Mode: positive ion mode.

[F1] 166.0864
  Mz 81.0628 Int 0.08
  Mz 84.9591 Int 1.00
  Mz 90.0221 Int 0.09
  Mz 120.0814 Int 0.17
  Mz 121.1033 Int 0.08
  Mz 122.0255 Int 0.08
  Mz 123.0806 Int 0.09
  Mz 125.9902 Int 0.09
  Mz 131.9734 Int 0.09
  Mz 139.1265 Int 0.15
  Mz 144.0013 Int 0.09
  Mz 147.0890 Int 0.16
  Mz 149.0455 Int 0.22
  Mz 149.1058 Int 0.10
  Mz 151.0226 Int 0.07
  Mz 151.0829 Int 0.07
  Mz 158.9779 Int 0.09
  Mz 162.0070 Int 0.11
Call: C9H12NO2+; most likely C9H11NO2 as [M+H]+. No structure assigned. Much of the strong signal is not assigned to this ion. Retention time: 190 s.

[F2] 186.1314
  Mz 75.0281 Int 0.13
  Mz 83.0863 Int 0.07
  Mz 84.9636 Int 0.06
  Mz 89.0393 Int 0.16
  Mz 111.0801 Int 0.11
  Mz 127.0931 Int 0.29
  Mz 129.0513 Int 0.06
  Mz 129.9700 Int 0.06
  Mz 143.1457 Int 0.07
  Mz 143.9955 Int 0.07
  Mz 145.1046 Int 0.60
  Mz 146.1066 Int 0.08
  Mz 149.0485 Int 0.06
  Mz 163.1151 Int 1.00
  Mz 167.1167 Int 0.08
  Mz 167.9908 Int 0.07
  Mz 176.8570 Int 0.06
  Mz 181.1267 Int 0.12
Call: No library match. No confident formula. By mass alone: 83.0863 C6H11+. Retention time: 191 s.

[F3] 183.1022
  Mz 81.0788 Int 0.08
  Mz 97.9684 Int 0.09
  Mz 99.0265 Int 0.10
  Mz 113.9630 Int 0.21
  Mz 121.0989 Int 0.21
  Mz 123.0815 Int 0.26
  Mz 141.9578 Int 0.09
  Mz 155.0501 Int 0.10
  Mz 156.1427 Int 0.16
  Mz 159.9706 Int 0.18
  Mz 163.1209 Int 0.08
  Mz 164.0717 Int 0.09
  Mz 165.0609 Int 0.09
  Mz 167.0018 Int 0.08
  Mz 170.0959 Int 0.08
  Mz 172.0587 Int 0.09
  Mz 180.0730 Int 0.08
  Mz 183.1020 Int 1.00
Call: Best ion formula, uncertain: C10H15O3+. Retention time: 193 s.

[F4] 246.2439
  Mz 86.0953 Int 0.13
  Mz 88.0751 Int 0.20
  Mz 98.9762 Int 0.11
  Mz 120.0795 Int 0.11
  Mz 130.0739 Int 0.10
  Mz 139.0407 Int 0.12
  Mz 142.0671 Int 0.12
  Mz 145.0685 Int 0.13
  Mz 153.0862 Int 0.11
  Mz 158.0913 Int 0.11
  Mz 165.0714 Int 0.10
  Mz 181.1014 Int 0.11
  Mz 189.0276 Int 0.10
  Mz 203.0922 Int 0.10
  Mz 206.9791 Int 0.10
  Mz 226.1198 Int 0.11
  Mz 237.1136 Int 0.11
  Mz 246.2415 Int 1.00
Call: Best ion formula, uncertain: C14H32NO2+. Retention time: 190 s.

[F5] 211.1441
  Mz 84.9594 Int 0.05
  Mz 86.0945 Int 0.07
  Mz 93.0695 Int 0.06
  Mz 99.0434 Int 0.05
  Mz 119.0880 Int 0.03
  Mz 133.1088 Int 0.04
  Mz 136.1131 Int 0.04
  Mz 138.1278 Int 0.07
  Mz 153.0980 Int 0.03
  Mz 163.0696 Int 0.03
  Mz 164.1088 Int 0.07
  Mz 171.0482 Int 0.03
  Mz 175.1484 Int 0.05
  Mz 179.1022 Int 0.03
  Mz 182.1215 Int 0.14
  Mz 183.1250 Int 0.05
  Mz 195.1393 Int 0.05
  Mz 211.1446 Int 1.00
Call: Best ion formula, uncertain: C11H19N2O2+. Retention time: 190 s.

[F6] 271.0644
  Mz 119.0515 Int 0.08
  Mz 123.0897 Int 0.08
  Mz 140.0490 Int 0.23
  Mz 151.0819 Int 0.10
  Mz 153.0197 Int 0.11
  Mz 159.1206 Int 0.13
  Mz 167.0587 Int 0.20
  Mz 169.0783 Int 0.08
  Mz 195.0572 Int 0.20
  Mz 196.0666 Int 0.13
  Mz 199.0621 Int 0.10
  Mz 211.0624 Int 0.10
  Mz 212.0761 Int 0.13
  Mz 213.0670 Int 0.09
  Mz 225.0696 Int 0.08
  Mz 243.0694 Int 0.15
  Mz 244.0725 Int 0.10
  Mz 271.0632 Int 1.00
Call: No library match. No confident formula. Losses from the precursor: CO to 243.0694. Retention time: 189 s.

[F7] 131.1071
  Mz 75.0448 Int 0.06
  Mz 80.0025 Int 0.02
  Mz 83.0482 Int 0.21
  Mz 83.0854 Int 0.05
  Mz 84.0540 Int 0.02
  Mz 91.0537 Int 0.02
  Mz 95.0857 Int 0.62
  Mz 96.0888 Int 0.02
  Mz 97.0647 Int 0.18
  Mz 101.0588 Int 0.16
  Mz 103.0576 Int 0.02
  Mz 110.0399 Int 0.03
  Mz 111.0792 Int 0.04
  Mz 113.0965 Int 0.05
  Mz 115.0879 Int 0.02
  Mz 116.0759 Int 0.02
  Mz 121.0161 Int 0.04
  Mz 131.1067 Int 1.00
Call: C7H15O2+; most likely C7H14O2 as [M+H]+. No structure assigned. This scan alone may not settle the call. (p = 0.89). Retention time: 193 s.
Chance of each structure for C7H14O2 [M+H]+: 2-methylbutyl acetate, CCC(C)COC(C)=O (30%); Isoamyl acetate, CC(=O)OCCC(C)C (11%); 5-methylhexanoic acid, CC(C)CCCC(=O)O (10%); something else (49%)
Peaks: m/z 131.1067 C7H15O2+ precursor; m/z 113.0965 C7H13O+ (H2O lost); m/z 97.0647 C6H9O+ (CH6O lost); m/z 95.0857 C7H11+ (2 H2O lost); m/z 83.0854 C6H11+ (CH4O2 lost); m/z 75.0448 C3H7O2+ (C4H8 lost)

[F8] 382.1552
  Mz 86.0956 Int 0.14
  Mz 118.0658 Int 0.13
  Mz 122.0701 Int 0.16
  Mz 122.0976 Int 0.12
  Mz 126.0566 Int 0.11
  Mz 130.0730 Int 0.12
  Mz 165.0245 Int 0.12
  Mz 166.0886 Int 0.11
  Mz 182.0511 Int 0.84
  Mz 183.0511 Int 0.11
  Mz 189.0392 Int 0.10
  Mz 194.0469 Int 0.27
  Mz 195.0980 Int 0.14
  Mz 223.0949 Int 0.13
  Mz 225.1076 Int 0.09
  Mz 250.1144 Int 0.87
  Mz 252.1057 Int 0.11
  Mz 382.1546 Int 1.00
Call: C16H24N5O4S+; most likely C16H23N5O4S as [M+H]+. No structure assigned. Class: Purine nucleosides. (p = 0.74). Retention time: 191 s.
Chance of each structure for C16H23N5O4S [M+H]+: CSc1nc(NCC=C(C)C)c2ncn(C3OC(CO)C(O)C3O)c2n1 (38%); CSc1nc2c(NCC=C(C)C)ncnc2n1C1OC(CO)C(O)C1O (9%); C=C(C)CCNc1nc(SC)nc2c1ncn2C1OC(CO)C(O)C1O (9%); something else (44%)
Peaks: m/z 382.1546 C16H24N5O4S+ precursor; m/z 252.1057 C13H18NO2S+ (C3H6N4O2 lost); m/z 250.1144 C13H18N2OS+•; m/z 223.0949 C10H13N3O3+•; m/z 183.0511 C6H7N4O3+ (C10H17NOS lost); m/z 182.0511 C8H10N2OS+•; m/z 165.0245 C8H7NOS+•; m/z 122.0976 C8H12N+; m/z 118.0658 C8H8N+; m/z 86.0956 C5H12N+

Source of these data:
Organism or sample type: Eggerthella lenta
Instrument: maXis
Preparation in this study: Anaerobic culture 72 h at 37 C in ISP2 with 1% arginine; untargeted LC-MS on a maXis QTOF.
Method: maXis
Time: 72 h
Strain: DSM2243UCSF
Medium: ISP2 with 1% arginine
Setting: anaerobic, 37 C
Data set: UCSF E lenta cultures of 30 isolates
Tags: culture
Repository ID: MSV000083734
